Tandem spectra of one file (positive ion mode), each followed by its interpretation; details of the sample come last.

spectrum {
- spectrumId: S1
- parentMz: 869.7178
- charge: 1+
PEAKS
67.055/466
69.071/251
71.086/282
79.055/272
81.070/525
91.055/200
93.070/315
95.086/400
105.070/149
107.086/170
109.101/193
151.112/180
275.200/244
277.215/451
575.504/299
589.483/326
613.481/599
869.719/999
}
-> Ion formula probably C53H98NaO7+. Observed at 278 s.
Peak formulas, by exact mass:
m/z 869.719 C53H98NaO7+ precursor
m/z 613.481 C37H66NaO5+
m/z 277.215 C16H30NaO2+
m/z 151.112 C10H15O+
m/z 109.101 C8H13+
m/z 107.086 C8H11+
m/z 105.070 C8H9+
m/z 95.086 C7H11+
m/z 93.070 C7H9+
m/z 91.055 C7H7+
m/z 81.070 C6H9+
m/z 79.055 C6H7+
m/z 71.086 C5H11+
m/z 69.071 C5H9+
m/z 67.055 C5H7+

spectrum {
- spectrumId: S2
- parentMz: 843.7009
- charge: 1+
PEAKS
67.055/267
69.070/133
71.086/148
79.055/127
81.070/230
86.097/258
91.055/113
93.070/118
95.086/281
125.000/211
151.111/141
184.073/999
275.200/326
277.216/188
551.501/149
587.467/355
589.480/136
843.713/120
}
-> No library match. No formula scored well. Small ions: 95.086 C7H11+, 93.070 C7H9+, 91.055 C7H7+, 86.097 C5H12N+, 81.070 C6H9+, 79.055 C6H7+, 71.086 C5H11+, 69.070 C5H9+, 67.055 C5H7+. Observed at 276 s.

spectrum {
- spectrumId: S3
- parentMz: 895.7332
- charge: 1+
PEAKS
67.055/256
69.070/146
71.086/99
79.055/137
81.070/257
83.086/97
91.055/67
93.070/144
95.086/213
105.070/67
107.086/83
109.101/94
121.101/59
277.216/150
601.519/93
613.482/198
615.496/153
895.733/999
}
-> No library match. No formula scored well. Small ions: 121.101 C9H13+, 109.101 C8H13+, 107.086 C8H11+, 105.070 C8H9+, 95.086 C7H11+, 93.070 C7H9+, 91.055 C7H7+, 83.086 C6H11+, 81.070 C6H9+, 79.055 C6H7+, 71.086 C5H11+, 69.070 C5H9+, 67.055 C5H7+. Possible markers: 91.055 (benzyl or tropylium). Observed at 286 s.

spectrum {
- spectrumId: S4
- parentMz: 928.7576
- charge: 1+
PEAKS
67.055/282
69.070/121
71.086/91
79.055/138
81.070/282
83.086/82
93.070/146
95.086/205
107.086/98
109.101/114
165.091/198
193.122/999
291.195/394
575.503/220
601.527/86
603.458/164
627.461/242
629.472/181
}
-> Ion formula probably C55H103NNaO8+. Another ion of the same compound would help confirm this. Observed at 273 s.
Peak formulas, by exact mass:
m/z 627.461 C37H64NaO6+
m/z 291.195 C16H28NaO3+
m/z 193.122 C12H17O2+
m/z 165.091 C10H13O2+
m/z 109.101 C8H13+
m/z 107.086 C8H11+
m/z 95.086 C7H11+
m/z 93.070 C7H9+
m/z 83.086 C6H11+
m/z 81.070 C6H9+
m/z 79.055 C6H7+
m/z 71.086 C5H11+
m/z 69.070 C5H9+
m/z 67.055 C5H7+

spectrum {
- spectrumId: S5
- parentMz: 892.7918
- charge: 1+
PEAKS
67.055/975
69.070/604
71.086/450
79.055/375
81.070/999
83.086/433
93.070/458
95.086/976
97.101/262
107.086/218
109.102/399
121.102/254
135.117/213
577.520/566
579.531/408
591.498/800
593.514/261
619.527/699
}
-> Ion formula probably C55H106NO7+. Observed at 284 s.
Peak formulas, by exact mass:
m/z 593.514 C37H69O5+
m/z 591.498 C37H67O5+
m/z 577.520 C37H69O4+
m/z 135.117 C10H15+
m/z 121.102 C9H13+
m/z 109.102 C8H13+
m/z 107.086 C8H11+
m/z 97.101 C7H13+
m/z 95.086 C7H11+
m/z 93.070 C7H9+
m/z 83.086 C6H11+
m/z 81.070 C6H9+
m/z 79.055 C6H7+
m/z 71.086 C5H11+
m/z 69.070 C5H9+
m/z 67.055 C5H7+

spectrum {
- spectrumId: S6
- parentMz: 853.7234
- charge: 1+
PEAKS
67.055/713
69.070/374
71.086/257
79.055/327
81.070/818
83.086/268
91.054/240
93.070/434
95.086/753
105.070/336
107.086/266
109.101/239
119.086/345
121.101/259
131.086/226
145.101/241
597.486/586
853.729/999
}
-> Ion C53H98NaO6+, likely [M+Na]+ of C53H98O6; structure open. Likely class: Glycerolipids. Observed at 285 s.
Peak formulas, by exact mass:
m/z 853.729 C53H98NaO6+ precursor
m/z 597.486 C37H66NaO4+
m/z 145.101 C11H13+
m/z 131.086 C10H11+
m/z 121.101 C9H13+
m/z 119.086 C9H11+
m/z 109.101 C8H13+
m/z 107.086 C8H11+
m/z 105.070 C8H9+
m/z 95.086 C7H11+
m/z 93.070 C7H9+
m/z 91.054 C7H7+
m/z 83.086 C6H11+
m/z 81.070 C6H9+
m/z 79.055 C6H7+
m/z 71.086 C5H11+
m/z 69.070 C5H9+
m/z 67.055 C5H7+

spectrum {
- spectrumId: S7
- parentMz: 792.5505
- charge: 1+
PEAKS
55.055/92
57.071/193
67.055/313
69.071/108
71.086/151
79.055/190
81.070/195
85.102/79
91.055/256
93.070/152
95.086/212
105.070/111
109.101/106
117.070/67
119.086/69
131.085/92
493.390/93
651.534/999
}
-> The ion is C45H79NO8P+. Likely class: Glycerophospholipids. Observed at 272 s.
Peak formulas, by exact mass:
m/z 493.390 C30H53O5+
m/z 131.085 C10H11+
m/z 119.086 C9H11+
m/z 117.070 C9H9+
m/z 109.101 C8H13+
m/z 105.070 C8H9+
m/z 95.086 C7H11+
m/z 93.070 C7H9+
m/z 91.055 C7H7+
m/z 85.102 C6H13+
m/z 81.070 C6H9+
m/z 79.055 C6H7+
m/z 71.086 C5H11+
m/z 69.071 C5H9+
m/z 67.055 C5H7+
m/z 57.071 C4H9+
m/z 55.055 C4H7+

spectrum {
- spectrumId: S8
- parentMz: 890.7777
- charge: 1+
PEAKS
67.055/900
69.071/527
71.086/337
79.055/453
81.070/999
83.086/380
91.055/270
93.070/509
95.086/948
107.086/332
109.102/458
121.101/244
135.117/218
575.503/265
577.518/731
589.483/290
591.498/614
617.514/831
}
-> Ion formula probably C55H104NO7+. Observed at 273 s.
Peak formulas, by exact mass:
m/z 617.514 C39H69O5+
m/z 591.498 C37H67O5+
m/z 589.483 C37H65O5+
m/z 575.503 C37H67O4+
m/z 135.117 C10H15+
m/z 121.101 C9H13+
m/z 109.102 C8H13+
m/z 107.086 C8H11+
m/z 95.086 C7H11+
m/z 93.070 C7H9+
m/z 91.055 C7H7+
m/z 83.086 C6H11+
m/z 81.070 C6H9+
m/z 79.055 C6H7+
m/z 71.086 C5H11+
m/z 69.071 C5H9+
m/z 67.055 C5H7+

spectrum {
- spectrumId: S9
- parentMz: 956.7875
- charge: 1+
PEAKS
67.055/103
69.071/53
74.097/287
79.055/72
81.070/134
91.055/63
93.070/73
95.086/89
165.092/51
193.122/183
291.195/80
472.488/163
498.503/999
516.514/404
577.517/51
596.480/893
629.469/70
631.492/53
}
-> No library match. No formula scored well. Small ions: 95.086 C7H11+, 93.070 C7H9+, 91.055 C7H7+, 81.070 C6H9+, 79.055 C6H7+, 74.097 C4H12N+, 69.071 C5H9+, 67.055 C5H7+. Observed at 270 s.

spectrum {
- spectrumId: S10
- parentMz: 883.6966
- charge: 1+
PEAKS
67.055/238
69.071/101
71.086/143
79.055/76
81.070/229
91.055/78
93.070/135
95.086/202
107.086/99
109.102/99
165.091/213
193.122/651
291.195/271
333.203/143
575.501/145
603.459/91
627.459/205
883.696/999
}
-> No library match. No formula scored well. Small ions: 109.102 C8H13+, 107.086 C8H11+, 95.086 C7H11+, 93.070 C7H9+, 91.055 C7H7+, 81.070 C6H9+, 79.055 C6H7+, 71.086 C5H11+, 69.071 C5H9+, 67.055 C5H7+. Observed at 281 s.

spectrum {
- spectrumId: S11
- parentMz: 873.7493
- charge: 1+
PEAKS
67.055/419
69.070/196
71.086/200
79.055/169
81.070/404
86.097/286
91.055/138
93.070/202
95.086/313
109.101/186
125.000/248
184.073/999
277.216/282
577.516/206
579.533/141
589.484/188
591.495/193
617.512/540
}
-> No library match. No formula scored well. Small ions: 109.101 C8H13+, 95.086 C7H11+, 93.070 C7H9+, 91.055 C7H7+, 86.097 C5H12N+, 81.070 C6H9+, 79.055 C6H7+, 71.086 C5H11+, 69.070 C5H9+, 67.055 C5H7+. Observed at 277 s.

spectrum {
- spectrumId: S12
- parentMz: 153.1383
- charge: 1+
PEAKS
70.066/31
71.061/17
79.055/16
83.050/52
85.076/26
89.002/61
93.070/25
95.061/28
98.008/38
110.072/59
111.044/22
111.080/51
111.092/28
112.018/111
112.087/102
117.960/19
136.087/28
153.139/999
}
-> The ion is C9H17N2+. Another ion of the same compound would help confirm this. Observed at 283 s.

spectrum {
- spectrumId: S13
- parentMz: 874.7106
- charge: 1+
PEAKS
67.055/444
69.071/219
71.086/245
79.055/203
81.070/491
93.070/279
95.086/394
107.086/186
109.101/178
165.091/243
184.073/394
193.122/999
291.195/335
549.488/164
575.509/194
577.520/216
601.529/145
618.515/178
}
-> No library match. No formula scored well. Small ions: 109.101 C8H13+, 107.086 C8H11+, 95.086 C7H11+, 93.070 C7H9+, 81.070 C6H9+, 79.055 C6H7+, 71.086 C5H11+, 69.071 C5H9+, 67.055 C5H7+. Observed at 265 s.

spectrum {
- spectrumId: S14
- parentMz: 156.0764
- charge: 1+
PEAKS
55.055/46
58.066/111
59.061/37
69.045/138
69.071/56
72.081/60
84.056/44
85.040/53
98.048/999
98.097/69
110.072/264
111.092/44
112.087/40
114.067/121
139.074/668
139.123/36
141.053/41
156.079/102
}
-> Ion C6H10N3O2+, likely [M+H]+ of C6H9N3O2; structure open. Observed at 274 s.
Candidates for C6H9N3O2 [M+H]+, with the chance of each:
0.35 histidine, NC(Cc1c[nH]cn1)C(=O)O
0.65 not listed
Peak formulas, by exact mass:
m/z 139.074 C6H9N3O+•
m/z 114.067 C4H8N3O+
m/z 112.087 C5H10N3+
m/z 110.072 C5H8N3+
m/z 85.040 C3H5N2O+
m/z 84.056 C3H6N3+
m/z 72.081 C4H10N+
m/z 69.071 C5H9+
m/z 69.045 C3H5N2+
m/z 58.066 C3H8N+
m/z 55.055 C4H7+

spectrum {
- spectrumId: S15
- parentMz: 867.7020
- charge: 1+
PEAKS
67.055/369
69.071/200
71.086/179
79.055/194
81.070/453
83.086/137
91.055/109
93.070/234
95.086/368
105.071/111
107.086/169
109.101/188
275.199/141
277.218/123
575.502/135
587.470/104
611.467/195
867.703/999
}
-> Ion formula probably C53H96NaO7+. Observed at 267 s.
Peak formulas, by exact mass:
m/z 867.703 C53H96NaO7+ precursor
m/z 611.467 C37H64NaO5+
m/z 587.470 C37H63O5+
m/z 575.502 C35H68NaO4+
m/z 277.218 C18H29O2+
m/z 275.199 C16H28NaO2+
m/z 109.101 C8H13+
m/z 107.086 C8H11+
m/z 105.071 C8H9+
m/z 95.086 C7H11+
m/z 93.070 C7H9+
m/z 91.055 C7H7+
m/z 83.086 C6H11+
m/z 81.070 C6H9+
m/z 79.055 C6H7+
m/z 71.086 C5H11+
m/z 69.071 C5H9+
m/z 67.055 C5H7+

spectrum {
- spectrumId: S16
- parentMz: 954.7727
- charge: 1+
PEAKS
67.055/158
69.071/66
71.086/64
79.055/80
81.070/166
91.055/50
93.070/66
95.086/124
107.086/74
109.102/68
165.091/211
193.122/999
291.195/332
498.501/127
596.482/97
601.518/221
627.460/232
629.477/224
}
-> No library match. No formula scored well. Small ions: 109.102 C8H13+, 107.086 C8H11+, 95.086 C7H11+, 93.070 C7H9+, 91.055 C7H7+, 81.070 C6H9+, 79.055 C6H7+, 71.086 C5H11+, 69.071 C5H9+, 67.055 C5H7+. Observed at 279 s.

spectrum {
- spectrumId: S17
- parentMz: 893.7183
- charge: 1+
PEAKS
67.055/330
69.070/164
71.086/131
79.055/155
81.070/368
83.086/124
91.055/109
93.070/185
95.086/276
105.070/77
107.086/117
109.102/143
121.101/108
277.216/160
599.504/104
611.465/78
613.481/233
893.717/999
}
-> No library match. No formula scored well. Small ions: 121.101 C9H13+, 109.102 C8H13+, 107.086 C8H11+, 105.070 C8H9+, 95.086 C7H11+, 93.070 C7H9+, 91.055 C7H7+, 83.086 C6H11+, 81.070 C6H9+, 79.055 C6H7+, 71.086 C5H11+, 69.070 C5H9+, 67.055 C5H7+. Possible markers: 91.055 (benzyl or tropylium). Observed at 265 s.

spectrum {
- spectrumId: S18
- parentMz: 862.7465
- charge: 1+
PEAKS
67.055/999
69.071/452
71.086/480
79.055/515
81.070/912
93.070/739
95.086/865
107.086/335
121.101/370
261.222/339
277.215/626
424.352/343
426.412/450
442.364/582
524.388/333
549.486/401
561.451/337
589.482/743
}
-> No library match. No formula scored well. Small ions: 121.101 C9H13+, 107.086 C8H11+, 95.086 C7H11+, 93.070 C7H9+, 81.070 C6H9+, 79.055 C6H7+, 71.086 C5H11+, 69.071 C5H9+, 67.055 C5H7+. Observed at 277 s.

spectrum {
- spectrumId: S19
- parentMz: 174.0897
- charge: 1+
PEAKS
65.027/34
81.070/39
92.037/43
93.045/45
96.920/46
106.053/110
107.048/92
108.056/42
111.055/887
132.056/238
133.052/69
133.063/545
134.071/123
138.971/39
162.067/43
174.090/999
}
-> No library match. No formula scored well. Small ions: 134.071 C7H8N3+, 132.056 C7H6N3+. Observed at 282 s.

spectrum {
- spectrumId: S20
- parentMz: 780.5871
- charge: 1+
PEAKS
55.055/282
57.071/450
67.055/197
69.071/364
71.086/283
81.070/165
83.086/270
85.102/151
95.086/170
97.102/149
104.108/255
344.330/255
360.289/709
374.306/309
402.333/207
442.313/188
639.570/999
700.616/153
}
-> Probably PE O-40:5, C45H82NO7P, as [M+H]+. This scan alone may not settle the call. Observed at 277 s.
Peak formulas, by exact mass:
m/z 639.570 C43H75O3+
m/z 374.306 C24H40NO2+
m/z 104.108 C5H14NO+
m/z 97.102 C7H13+
m/z 95.086 C7H11+
m/z 85.102 C6H13+
m/z 83.086 C6H11+
m/z 81.070 C6H9+
m/z 71.086 C5H11+
m/z 69.071 C5H9+
m/z 67.055 C5H7+
m/z 57.071 C4H9+
m/z 55.055 C4H7+

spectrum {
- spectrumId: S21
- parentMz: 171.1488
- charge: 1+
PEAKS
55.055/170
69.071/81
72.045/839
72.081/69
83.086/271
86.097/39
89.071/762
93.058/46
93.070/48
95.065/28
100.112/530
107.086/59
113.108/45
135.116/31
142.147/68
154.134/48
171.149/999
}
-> Ion C9H19N2O+, likely [M+H]+ of C9H18N2O; structure open. Observed at 274 s.
Peak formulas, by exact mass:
m/z 171.149 C9H19N2O+ precursor
m/z 113.108 C6H13N2+
m/z 107.086 C8H11+
m/z 100.112 C6H14N+
m/z 93.070 C7H9+
m/z 89.071 C3H9N2O+
m/z 86.097 C5H12N+
m/z 83.086 C6H11+
m/z 72.081 C4H10N+
m/z 72.045 C3H6NO+
m/z 69.071 C5H9+
m/z 55.055 C4H7+

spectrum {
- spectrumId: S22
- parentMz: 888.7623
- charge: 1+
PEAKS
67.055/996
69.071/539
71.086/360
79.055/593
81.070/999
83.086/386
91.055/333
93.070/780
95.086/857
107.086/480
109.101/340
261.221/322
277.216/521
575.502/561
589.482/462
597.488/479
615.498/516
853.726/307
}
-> Ion formula probably C55H102NO7+. Observed at 283 s.
Peak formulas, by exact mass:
m/z 615.498 C39H67O5+
m/z 589.482 C37H65O5+
m/z 261.221 C18H29O+
m/z 109.101 C8H13+
m/z 107.086 C8H11+
m/z 95.086 C7H11+
m/z 93.070 C7H9+
m/z 91.055 C7H7+
m/z 83.086 C6H11+
m/z 81.070 C6H9+
m/z 79.055 C6H7+
m/z 71.086 C5H11+
m/z 69.071 C5H9+
m/z 67.055 C5H7+

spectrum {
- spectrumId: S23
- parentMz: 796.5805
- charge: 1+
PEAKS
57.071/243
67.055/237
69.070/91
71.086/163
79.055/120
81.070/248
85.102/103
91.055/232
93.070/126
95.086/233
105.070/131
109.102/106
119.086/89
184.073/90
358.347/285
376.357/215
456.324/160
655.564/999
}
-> The ion is C45H83NO8P+. Likely class: Glycerophospholipids. Observed at 278 s.
Peak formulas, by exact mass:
m/z 456.324 C25H47NO4P+
m/z 376.357 C25H46NO+
m/z 358.347 C25H44N+
m/z 184.073 C5H15NO4P+
m/z 119.086 C9H11+
m/z 109.102 C8H13+
m/z 105.070 C8H9+
m/z 95.086 C7H11+
m/z 93.070 C7H9+
m/z 91.055 C7H7+
m/z 85.102 C6H13+
m/z 81.070 C6H9+
m/z 79.055 C6H7+
m/z 71.086 C5H11+
m/z 69.070 C5H9+
m/z 67.055 C5H7+
m/z 57.071 C4H9+

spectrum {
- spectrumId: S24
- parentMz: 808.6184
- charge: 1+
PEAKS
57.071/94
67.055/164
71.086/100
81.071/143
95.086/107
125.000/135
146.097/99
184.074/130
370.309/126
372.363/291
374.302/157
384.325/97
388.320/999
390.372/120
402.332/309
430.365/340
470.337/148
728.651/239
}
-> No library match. No formula scored well. Small ions: 146.097 C10H12N+, 95.086 C7H11+, 81.071 C6H9+, 71.086 C5H11+, 67.055 C5H7+, 57.071 C4H9+. Observed at 275 s.

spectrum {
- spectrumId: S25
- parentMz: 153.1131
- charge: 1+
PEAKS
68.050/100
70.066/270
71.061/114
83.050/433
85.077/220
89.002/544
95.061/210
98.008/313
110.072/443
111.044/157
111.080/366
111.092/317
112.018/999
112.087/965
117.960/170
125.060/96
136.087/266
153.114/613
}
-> The ion is C7H13N4+. Observed at 272 s.
Peak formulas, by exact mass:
m/z 153.114 C7H13N4+ precursor
m/z 136.087 C7H10N3+
m/z 112.087 C5H10N3+
m/z 111.092 C6H11N2+
m/z 110.072 C5H8N3+
m/z 95.061 C5H7N2+
m/z 85.077 C4H9N2+
m/z 71.061 C3H7N2+
m/z 70.066 C4H8N+
m/z 68.050 C4H6N+

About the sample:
MS platform: Q Exactive Plus
Method: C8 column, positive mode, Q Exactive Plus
Run type: blank
Study: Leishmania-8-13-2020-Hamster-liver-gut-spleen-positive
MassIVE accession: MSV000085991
